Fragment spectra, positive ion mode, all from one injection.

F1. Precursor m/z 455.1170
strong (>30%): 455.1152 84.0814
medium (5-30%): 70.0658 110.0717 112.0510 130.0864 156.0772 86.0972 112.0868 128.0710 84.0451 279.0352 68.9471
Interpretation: By mass alone: 156.0772 C6H10N3O2+, 130.0864 C6H12NO2+, 128.0710 C6H10NO2+, 112.0868 C5H10N3+, 112.0510 C4H6N3O+, 110.0717 C5H8N3+, 86.0972 C5H12N+, 84.0814 C5H10N+, 84.0451 C4H6NO+, 70.0658 C4H8N+. Ranked ion formulas (unconfirmed): C14H24N4O11P+, score 0.45; C25H19N4O3S+, score 0.12. Eluted at 0.3 min.

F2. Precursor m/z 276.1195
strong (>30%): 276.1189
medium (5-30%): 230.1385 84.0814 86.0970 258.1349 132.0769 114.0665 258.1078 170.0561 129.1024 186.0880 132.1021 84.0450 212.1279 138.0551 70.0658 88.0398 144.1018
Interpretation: Ion formula probably C10H18N3O6+. This scan alone may not settle the call. Eluted at 0.3 min.
Assigned peaks: m/z 70.0658 C4H8N+; m/z 84.0450 C4H6NO+; m/z 84.0814 C5H10N+; m/z 86.0970 C5H12N+; m/z 88.0398 C3H6NO2+; m/z 114.0665 C4H8N3O+; m/z 129.1024 C6H13N2O+; m/z 132.0769 C4H10N3O2+; m/z 132.1021 C6H14NO2+; m/z 138.0551 C7H8NO2+; m/z 144.1018 C7H14NO2+; m/z 170.0561 C6H8N3O3+; m/z 186.0880 C7H12N3O3+; m/z 276.1189 C10H18N3O6+ (precursor)

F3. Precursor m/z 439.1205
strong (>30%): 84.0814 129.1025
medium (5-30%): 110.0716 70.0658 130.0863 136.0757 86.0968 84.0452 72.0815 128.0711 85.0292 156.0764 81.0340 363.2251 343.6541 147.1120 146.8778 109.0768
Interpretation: By mass alone: 156.0764 C6H10N3O2+, 136.0757 C8H10NO+, 130.0863 C6H12NO2+, 129.1025 C6H13N2O+, 128.0711 C6H10NO2+, 110.0716 C5H8N3+, 109.0768 C6H9N2+, 86.0968 C5H12N+, 85.0292 C4H5O2+, 84.0814 C5H10N+, 84.0452 C4H6NO+, 81.0340 C5H5O+, 72.0815 C4H10N+, 70.0658 C4H8N+. Ranked ion formulas (unconfirmed): C16H19N6O9+, score 0.39. Eluted at 0.4 min.

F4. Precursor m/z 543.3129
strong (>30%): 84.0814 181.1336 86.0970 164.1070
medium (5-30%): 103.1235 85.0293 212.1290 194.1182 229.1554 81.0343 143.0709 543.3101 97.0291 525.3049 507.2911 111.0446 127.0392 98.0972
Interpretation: By mass alone: 143.0709 C7H11O3+, 127.0392 C6H7O3+, 111.0446 C6H7O2+, 103.1235 C5H15N2+, 98.0972 C6H12N+, 97.0291 C5H5O2+, 86.0970 C5H12N+, 84.0814 C5H10N+, 81.0343 C5H5O+. Ranked ion formulas (unconfirmed): C23H47N2O12+, score 0.33; C24H43N6O8+, score 0.27. Eluted at 0.4 min.

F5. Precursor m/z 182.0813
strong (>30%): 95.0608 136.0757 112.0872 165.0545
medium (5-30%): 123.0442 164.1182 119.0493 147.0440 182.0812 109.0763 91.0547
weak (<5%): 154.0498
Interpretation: The ion is C9H12NO3+. Class: Carboxylic acids and derivatives. Eluted at 0.4 min.
Assigned peaks: m/z 91.0547 C7H7+; m/z 119.0493 C8H7O+; m/z 123.0442 C7H7O2+; m/z 136.0757 C8H10NO+; m/z 147.0440 C9H7O2+; m/z 154.0498 C7H8NO3+; m/z 165.0545 C9H9O3+; m/z 182.0812 C9H12NO3+ (precursor)

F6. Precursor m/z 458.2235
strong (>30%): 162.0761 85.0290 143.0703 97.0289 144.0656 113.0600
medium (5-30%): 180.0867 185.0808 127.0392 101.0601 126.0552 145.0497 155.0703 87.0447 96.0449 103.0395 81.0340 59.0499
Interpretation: Ion formula probably C18H36NO12+. Eluted at 0.4 min.
Assigned peaks: m/z 59.0499 C3H7O+; m/z 81.0340 C5H5O+; m/z 85.0290 C4H5O2+; m/z 87.0447 C4H7O2+; m/z 96.0449 C5H6NO+; m/z 97.0289 C5H5O2+; m/z 101.0601 C5H9O2+; m/z 103.0395 C4H7O3+; m/z 113.0600 C6H9O2+; m/z 126.0552 C6H8NO2+; m/z 127.0392 C6H7O3+; m/z 143.0703 C7H11O3+; m/z 144.0656 C6H10NO3+; m/z 145.0497 C6H9O4+; m/z 155.0703 C8H11O3+; m/z 162.0761 C6H12NO4+; m/z 180.0867 C6H14NO5+; m/z 185.0808 C9H13O4+

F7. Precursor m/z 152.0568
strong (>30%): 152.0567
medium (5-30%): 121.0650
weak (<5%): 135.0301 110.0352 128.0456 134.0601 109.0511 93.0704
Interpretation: The ion is C5H6N5O+. Eluted at 0.4 min.

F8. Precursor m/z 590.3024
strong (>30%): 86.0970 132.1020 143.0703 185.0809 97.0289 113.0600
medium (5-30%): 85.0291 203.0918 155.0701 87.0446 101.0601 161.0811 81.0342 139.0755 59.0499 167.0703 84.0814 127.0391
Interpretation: By mass alone: 161.0811 C7H13O4+, 143.0703 C7H11O3+, 132.1020 C6H14NO2+, 127.0391 C6H7O3+, 113.0600 C6H9O2+, 101.0601 C5H9O2+, 97.0289 C5H5O2+, 87.0446 C4H7O2+, 86.0970 C5H12N+, 85.0291 C4H5O2+, 84.0814 C5H10N+, 81.0342 C5H5O+, 59.0499 C3H7O+. Ranked ion formulas (unconfirmed): C24H48NO15+, score 0.42. Eluted at 0.4 min.

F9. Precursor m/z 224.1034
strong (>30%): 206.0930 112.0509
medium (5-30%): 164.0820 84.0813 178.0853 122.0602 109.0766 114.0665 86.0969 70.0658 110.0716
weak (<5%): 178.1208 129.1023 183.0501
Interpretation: Ion C10H14N3O3+, likely [M+H]+ of C10H13N3O3; structure open. Eluted at 0.5 min.
Assigned peaks: m/z 70.0658 C4H8N+; m/z 84.0813 C5H10N+; m/z 109.0766 C6H9N2+; m/z 110.0716 C5H8N3+; m/z 112.0509 C4H6N3O+; m/z 114.0665 C4H8N3O+; m/z 122.0602 C7H8NO+; m/z 164.0820 C8H10N3O+; m/z 206.0930 C10H12N3O2+

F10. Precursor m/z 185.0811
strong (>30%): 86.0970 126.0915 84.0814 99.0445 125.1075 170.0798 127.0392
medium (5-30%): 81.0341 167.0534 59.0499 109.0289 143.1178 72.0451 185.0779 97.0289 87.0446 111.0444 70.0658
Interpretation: By mass alone: 127.0392 C6H7O3+, 111.0444 C6H7O2+, 109.0289 C6H5O2+, 99.0445 C5H7O2+, 97.0289 C5H5O2+, 87.0446 C4H7O2+, 81.0341 C5H5O+, 59.0499 C3H7O+. Eluted at 0.5 min.

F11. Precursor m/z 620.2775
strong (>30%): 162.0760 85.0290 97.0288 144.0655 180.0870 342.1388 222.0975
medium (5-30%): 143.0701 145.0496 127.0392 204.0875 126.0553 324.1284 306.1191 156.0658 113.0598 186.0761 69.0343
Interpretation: By mass alone: 156.0658 C7H10NO3+, 144.0655 C6H10NO3+, 127.0392 C6H7O3+, 126.0553 C6H8NO2+, 113.0598 C6H9O2+, 97.0288 C5H5O2+, 85.0290 C4H5O2+, 69.0343 C4H5O+. Ranked ion formulas (unconfirmed): C24H46NO17+, score 0.39. Eluted at 0.5 min.

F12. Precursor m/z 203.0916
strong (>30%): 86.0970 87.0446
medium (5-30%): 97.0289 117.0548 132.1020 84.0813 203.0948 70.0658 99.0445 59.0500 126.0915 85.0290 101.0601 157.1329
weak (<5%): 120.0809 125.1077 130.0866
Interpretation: By mass alone: 126.0915 C7H12NO+, 117.0548 C5H9O3+, 101.0601 C5H9O2+, 99.0445 C5H7O2+, 97.0289 C5H5O2+, 87.0446 C4H7O2+, 85.0290 C4H5O2+, 84.0813 C5H10N+, 70.0658 C4H8N+. Eluted at 0.5 min.

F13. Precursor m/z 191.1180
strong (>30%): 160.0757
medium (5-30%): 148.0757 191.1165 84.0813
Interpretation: Likely N-Methylserotonin, CNCCc1c[nH]c2ccc(O)cc12 (C11H14N2O, [M+H]+). Class: Indoles and derivatives. Eluted at 0.5 min.
Structure candidates for C11H14N2O [M+H]+, most likely first: 77% N-Methylserotonin, CNCCc1c[nH]c2ccc(O)cc12; 23% other
Assigned peaks: m/z 84.0813 C5H10N+; m/z 148.0757 C9H10NO+; m/z 160.0757 C10H10NO+; m/z 191.1165 C11H15N2O+ (precursor)

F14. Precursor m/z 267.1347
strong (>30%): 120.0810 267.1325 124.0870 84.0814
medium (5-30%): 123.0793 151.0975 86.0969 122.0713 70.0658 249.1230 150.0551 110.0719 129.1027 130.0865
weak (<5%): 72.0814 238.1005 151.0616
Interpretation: Ion formula probably C13H19N2O4+. This scan alone may not settle the call. Eluted at 0.5 min.
Structure candidates for C13H18N2O4 [M+H]+, most likely first: 12% H-Thr-Phe-OH, CC(O)C(N)C(=O)NC(Cc1ccccc1)C(=O)O; 88% other
Assigned peaks: m/z 70.0658 C4H8N+; m/z 72.0814 C4H10N+; m/z 84.0814 C5H10N+; m/z 86.0969 C5H12N+; m/z 120.0810 C8H10N+; m/z 129.1027 C6H13N2O+; m/z 130.0865 C6H12NO2+; m/z 150.0551 C8H8NO2+; m/z 151.0975 C6H15O4+; m/z 249.1230 C13H17N2O3+; m/z 267.1325 C13H19N2O4+ (precursor)

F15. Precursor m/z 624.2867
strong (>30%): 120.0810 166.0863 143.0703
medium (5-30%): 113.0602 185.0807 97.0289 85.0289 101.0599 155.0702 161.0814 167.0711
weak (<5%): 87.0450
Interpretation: Ranked ion formulas (unconfirmed): C27H46NO15+, score 0.87. Top candidate: [M+NH4]+ of C27H42O15. If C27H46NO15+: fragments: 185.0807 C9H13O4+, 167.0711 C9H11O3+, 166.0863 C9H12NO2+, 161.0814 C7H13O4+, 155.0702 C8H11O3+, 143.0703 C7H11O3+, 113.0602 C6H9O2+, 101.0599 C5H9O2+, 97.0289 C5H5O2+, 87.0450 C4H7O2+, 85.0289 C4H5O2+. Eluted at 0.5 min.

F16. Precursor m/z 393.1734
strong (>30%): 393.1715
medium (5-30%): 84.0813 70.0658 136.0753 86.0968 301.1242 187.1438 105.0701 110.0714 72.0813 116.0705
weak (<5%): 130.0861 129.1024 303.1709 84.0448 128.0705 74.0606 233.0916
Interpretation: By mass alone: 129.1024 C6H13N2O+, 116.0705 C5H10NO2+, 110.0714 C5H8N3+, 105.0701 C8H9+, 86.0968 C5H12N+, 84.0813 C5H10N+, 84.0448 C4H6NO+, 74.0606 C3H8NO+, 72.0813 C4H10N+, 70.0658 C4H8N+. Eluted at 0.5 min.

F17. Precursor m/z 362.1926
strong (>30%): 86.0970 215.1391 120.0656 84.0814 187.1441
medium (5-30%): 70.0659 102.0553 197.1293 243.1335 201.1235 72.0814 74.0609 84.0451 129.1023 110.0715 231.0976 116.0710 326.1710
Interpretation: Tentatively Leu-Thr-Glu, CC(C)CC(N)C(=O)NC(C(=O)NC(CCC(=O)O)C(=O)O)C(C)O or a related isomer (C15H27N3O7, [M+H]+). Class: Polypeptides. Eluted at 0.5 min.
Structure candidates for C15H27N3O7 [M+H]+, most likely first: 9% Leu-Glu-Thr, CC(C)CC(N)C(=O)NC(CCC(=O)O)C(=O)NC(C(=O)O)C(C)O; 5% Ile-Glu-Thr, CCC(C)C(N)C(=O)NC(CCC(=O)O)C(=O)NC(C(=O)O)C(C)O; 4% Leu-Thr-Glu, CC(C)CC(N)C(=O)NC(C(=O)NC(CCC(=O)O)C(=O)O)C(C)O; 82% other
Assigned peaks: m/z 70.0659 C4H8N+; m/z 72.0814 C4H10N+; m/z 74.0609 C3H8NO+; m/z 84.0451 C4H6NO+; m/z 84.0814 C5H10N+; m/z 86.0970 C5H12N+; m/z 102.0553 C4H8NO2+; m/z 110.0715 C5H8N3+; m/z 116.0710 C5H10NO2+; m/z 120.0656 C4H10NO3+; m/z 129.1023 C6H13N2O+; m/z 187.1441 C9H19N2O2+; m/z 197.1293 C10H17N2O2+; m/z 201.1235 C9H17N2O3+; m/z 215.1391 C10H19N2O3+; m/z 231.0976 C9H15N2O5+; m/z 243.1335 C11H19N2O4+; m/z 326.1710 C15H24N3O5+

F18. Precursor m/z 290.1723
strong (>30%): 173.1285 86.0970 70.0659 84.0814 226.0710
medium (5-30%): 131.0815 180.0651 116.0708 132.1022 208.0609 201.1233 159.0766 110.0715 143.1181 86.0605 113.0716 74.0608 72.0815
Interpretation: By mass alone: 159.0766 C6H11N2O3+, 143.1181 C7H15N2O+, 132.1022 C6H14NO2+, 131.0815 C5H11N2O2+, 116.0708 C5H10NO2+, 113.0716 C5H9N2O+, 110.0715 C5H8N3+, 86.0970 C5H12N+, 86.0605 C4H8NO+, 84.0814 C5H10N+, 74.0608 C3H8NO+, 72.0815 C4H10N+, 70.0659 C4H8N+. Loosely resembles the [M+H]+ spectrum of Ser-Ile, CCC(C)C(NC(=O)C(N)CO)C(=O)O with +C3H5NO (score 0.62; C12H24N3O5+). Eluted at 0.6 min.

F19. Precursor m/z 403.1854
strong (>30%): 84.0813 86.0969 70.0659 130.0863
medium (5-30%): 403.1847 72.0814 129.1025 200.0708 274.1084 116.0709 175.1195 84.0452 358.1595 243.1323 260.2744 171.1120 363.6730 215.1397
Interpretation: By mass alone: 130.0863 C6H12NO2+, 129.1025 C6H13N2O+, 116.0709 C5H10NO2+, 86.0969 C5H12N+, 84.0813 C5H10N+, 84.0452 C4H6NO+, 72.0814 C4H10N+, 70.0659 C4H8N+. Eluted at 0.6 min.

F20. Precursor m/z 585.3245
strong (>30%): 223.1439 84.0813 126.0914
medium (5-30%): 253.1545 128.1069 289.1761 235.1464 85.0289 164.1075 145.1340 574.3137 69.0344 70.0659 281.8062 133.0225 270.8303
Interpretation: Ion formula probably C25H49N2O13+. Eluted at 0.6 min.
Assigned peaks: m/z 69.0344 C4H5O+; m/z 70.0659 C4H8N+; m/z 84.0813 C5H10N+; m/z 85.0289 C4H5O2+; m/z 126.0914 C7H12NO+; m/z 128.1069 C7H14NO+; m/z 145.1340 C7H17N2O+; m/z 164.1075 C10H14NO+; m/z 223.1439 C12H19N2O2+; m/z 253.1545 C13H21N2O3+; m/z 289.1761 C13H25N2O5+

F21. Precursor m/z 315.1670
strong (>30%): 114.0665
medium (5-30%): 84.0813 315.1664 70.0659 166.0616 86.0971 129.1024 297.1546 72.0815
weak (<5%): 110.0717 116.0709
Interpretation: Ion formula probably C16H24N2NaO3+. This ion alone may not settle the call. Eluted at 0.6 min.

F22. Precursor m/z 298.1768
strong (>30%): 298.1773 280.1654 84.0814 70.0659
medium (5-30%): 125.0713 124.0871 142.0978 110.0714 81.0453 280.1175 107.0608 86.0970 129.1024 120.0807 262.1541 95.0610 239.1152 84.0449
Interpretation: Ion C14H24N3O4+, likely [M+H]+ of C14H23N3O4; structure open. Class: Fatty Acyls. Eluted at 0.6 min.
Structure candidates for C14H23N3O4 [M+H]+, most likely first: 20% O=C(O)CCCCCCC(=O)NC(CO)Cc1cnc[nH]1 (in silico); 80% other
Assigned peaks: m/z 70.0659 C4H8N+; m/z 81.0453 C4H5N2+; m/z 84.0449 C4H6NO+; m/z 84.0814 C5H10N+; m/z 86.0970 C5H12N+; m/z 95.0610 C5H7N2+; m/z 107.0608 C6H7N2+; m/z 110.0714 C5H8N3+; m/z 120.0807 C8H10N+; m/z 124.0871 C6H10N3+; m/z 125.0713 C6H9N2O+; m/z 129.1024 C6H13N2O+; m/z 142.0978 C6H12N3O+; m/z 239.1152 C12H17NO4+•; m/z 280.1654 C14H22N3O3+; m/z 298.1773 C14H24N3O4+ (precursor)

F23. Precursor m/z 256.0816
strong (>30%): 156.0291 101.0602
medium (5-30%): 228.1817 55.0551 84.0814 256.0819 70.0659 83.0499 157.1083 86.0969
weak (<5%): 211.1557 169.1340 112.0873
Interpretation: Ion C11H14NO6+, likely [M+H]+ of C11H13NO6; structure open. Eluted at 0.7 min.
Assigned peaks: m/z 55.0551 C4H7+; m/z 70.0659 C4H8N+; m/z 83.0499 C5H7O+; m/z 84.0814 C5H10N+; m/z 101.0602 C5H9O2+; m/z 156.0291 C6H6NO4+; m/z 256.0819 C11H14NO6+ (precursor)

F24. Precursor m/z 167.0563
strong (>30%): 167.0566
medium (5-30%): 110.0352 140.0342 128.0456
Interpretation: Tentatively 1-Methylxanthine, Cn1c(=O)[nH]c2nc[nH]c2c1=O (C6H6N4O2, [M+H]+). Class: Imidazopyrimidines. Eluted at 0.7 min.
Structure candidates for C6H6N4O2 [M+H]+, most likely first: 61% 1-Methylxanthine, Cn1c(=O)[nH]c2nc[nH]c2c1=O; 39% other
Assigned peaks: m/z 110.0352 C4H4N3O+; m/z 128.0456 C4H6N3O2+; m/z 167.0566 C6H7N4O2+ (precursor)

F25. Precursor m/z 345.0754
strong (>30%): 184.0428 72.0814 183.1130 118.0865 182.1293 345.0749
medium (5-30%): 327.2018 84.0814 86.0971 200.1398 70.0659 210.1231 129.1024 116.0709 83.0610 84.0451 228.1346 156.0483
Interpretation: By mass alone: 129.1024 C6H13N2O+, 118.0865 C5H12NO2+, 116.0709 C5H10NO2+, 86.0971 C5H12N+, 84.0814 C5H10N+, 84.0451 C4H6NO+, 83.0610 C4H7N2+, 72.0814 C4H10N+, 70.0659 C4H8N+. Ranked ion formulas (unconfirmed): C13H17N2O7S+, score 0.12. Eluted at 0.7 min.

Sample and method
Species: Homo sapiens
Acquired on: Q Exactive
Run details: clinical group: rheumatoid arthritis; method: C18 reverse phase, ESI positive, Q Exactive; extract: methanol-water (1:1); time: visit T1; material: feces; treatment: anti-inflammatory diet
Title: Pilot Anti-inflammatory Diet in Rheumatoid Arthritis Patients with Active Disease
Keywords: rheumatoid arthritis, diet
